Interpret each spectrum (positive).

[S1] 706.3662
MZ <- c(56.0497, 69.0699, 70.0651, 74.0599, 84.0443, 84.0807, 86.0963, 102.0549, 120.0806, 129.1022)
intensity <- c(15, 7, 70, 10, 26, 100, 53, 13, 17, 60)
By mass alone: 129.1022 C6H13N2O+, 120.0806 C8H10N+, 102.0549 C4H8NO2+, 86.0963 C5H12N+, 84.0807 C5H10N+, 84.0443 C4H6NO+, 74.0599 C3H8NO+, 70.0651 C4H8N+, 69.0699 C5H9+, 56.0497 C3H6N+. Possible markers: 120.0806 (phenylalanine immonium), 86.0963 (leucine or isoleucine immonium), 84.0807 (lysine or pipecolate immonium). Retention 215 s.

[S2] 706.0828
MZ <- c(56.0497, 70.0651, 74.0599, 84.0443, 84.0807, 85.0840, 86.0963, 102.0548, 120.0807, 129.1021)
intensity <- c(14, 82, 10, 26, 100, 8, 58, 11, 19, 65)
By mass alone: 129.1021 C6H13N2O+, 120.0807 C8H10N+, 102.0548 C4H8NO2+, 86.0963 C5H12N+, 84.0807 C5H10N+, 84.0443 C4H6NO+, 74.0599 C3H8NO+, 70.0651 C4H8N+, 56.0497 C3H6N+. Possible markers: 120.0807 (phenylalanine immonium), 86.0963 (leucine or isoleucine immonium), 84.0807 (lysine or pipecolate immonium). Retention 215 s.

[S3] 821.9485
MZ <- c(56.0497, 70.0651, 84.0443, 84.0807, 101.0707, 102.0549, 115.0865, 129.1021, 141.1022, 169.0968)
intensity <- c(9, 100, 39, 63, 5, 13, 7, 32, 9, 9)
By mass alone: 169.0968 C8H13N2O2+, 141.1022 C7H13N2O+, 129.1021 C6H13N2O+, 115.0865 C5H11N2O+, 102.0549 C4H8NO2+, 101.0707 C4H9N2O+, 84.0807 C5H10N+, 84.0443 C4H6NO+, 70.0651 C4H8N+, 56.0497 C3H6N+. Possible markers: 84.0807 (lysine or pipecolate immonium), 84.0443 (glutamate or glutamine fragment), 70.0651 (proline immonium). Retention 221 s.

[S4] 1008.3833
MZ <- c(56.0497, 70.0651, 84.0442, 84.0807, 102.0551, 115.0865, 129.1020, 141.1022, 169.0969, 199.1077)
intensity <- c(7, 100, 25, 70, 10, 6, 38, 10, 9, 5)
By mass alone: 169.0969 C8H13N2O2+, 141.1022 C7H13N2O+, 129.1020 C6H13N2O+, 115.0865 C5H11N2O+, 102.0551 C4H8NO2+, 84.0807 C5H10N+, 84.0442 C4H6NO+, 70.0651 C4H8N+, 56.0497 C3H6N+. Possible markers: 84.0807 (lysine or pipecolate immonium), 84.0442 (glutamate or glutamine fragment), 70.0651 (proline immonium). Retention 222 s.

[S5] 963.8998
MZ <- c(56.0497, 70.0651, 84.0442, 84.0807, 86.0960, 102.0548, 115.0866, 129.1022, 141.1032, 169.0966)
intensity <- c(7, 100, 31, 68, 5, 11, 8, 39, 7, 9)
By mass alone: 129.1022 C6H13N2O+, 115.0866 C5H11N2O+, 102.0548 C4H8NO2+, 84.0807 C5H10N+, 84.0442 C4H6NO+, 70.0651 C4H8N+, 56.0497 C3H6N+. Possible markers: 84.0807 (lysine or pipecolate immonium), 84.0442 (glutamate or glutamine fragment), 70.0651 (proline immonium). Retention 222 s.

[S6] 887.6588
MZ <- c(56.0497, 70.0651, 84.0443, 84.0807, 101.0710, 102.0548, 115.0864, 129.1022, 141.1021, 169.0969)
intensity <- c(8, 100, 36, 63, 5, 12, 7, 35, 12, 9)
By mass alone: 169.0969 C8H13N2O2+, 141.1021 C7H13N2O+, 129.1022 C6H13N2O+, 115.0864 C5H11N2O+, 102.0548 C4H8NO2+, 101.0710 C4H9N2O+, 84.0807 C5H10N+, 84.0443 C4H6NO+, 70.0651 C4H8N+, 56.0497 C3H6N+. Possible markers: 84.0807 (lysine or pipecolate immonium), 84.0443 (glutamate or glutamine fragment), 70.0651 (proline immonium). Retention 224 s.

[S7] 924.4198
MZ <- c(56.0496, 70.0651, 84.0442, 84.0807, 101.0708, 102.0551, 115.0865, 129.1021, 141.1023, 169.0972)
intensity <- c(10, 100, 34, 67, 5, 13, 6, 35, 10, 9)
By mass alone: 169.0972 C8H13N2O2+, 141.1023 C7H13N2O+, 129.1021 C6H13N2O+, 115.0865 C5H11N2O+, 102.0551 C4H8NO2+, 101.0708 C4H9N2O+, 84.0807 C5H10N+, 84.0442 C4H6NO+, 70.0651 C4H8N+, 56.0496 C3H6N+. Possible markers: 84.0807 (lysine or pipecolate immonium), 84.0442 (glutamate or glutamine fragment), 70.0651 (proline immonium). Retention 224 s.

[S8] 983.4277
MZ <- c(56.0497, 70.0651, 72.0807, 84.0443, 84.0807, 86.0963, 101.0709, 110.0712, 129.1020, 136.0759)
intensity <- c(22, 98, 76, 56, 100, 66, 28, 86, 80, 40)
By mass alone: 136.0759 C8H10NO+, 129.1020 C6H13N2O+, 110.0712 C5H8N3+, 101.0709 C4H9N2O+, 86.0963 C5H12N+, 84.0807 C5H10N+, 84.0443 C4H6NO+, 72.0807 C4H10N+, 70.0651 C4H8N+, 56.0497 C3H6N+. Possible markers: 136.0759 (tyrosine immonium), 110.0712 (histidine immonium), 86.0963 (leucine or isoleucine immonium). Retention 268 s.

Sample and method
Organism or sample type: Mus musculus
Instrument: Q Exactive
Extract: 70% methanol
Material: feces
Genotype: wild type
Project: BAAT knockout mouse metabolome
Keywords: Mouse, bile acid, BAAT
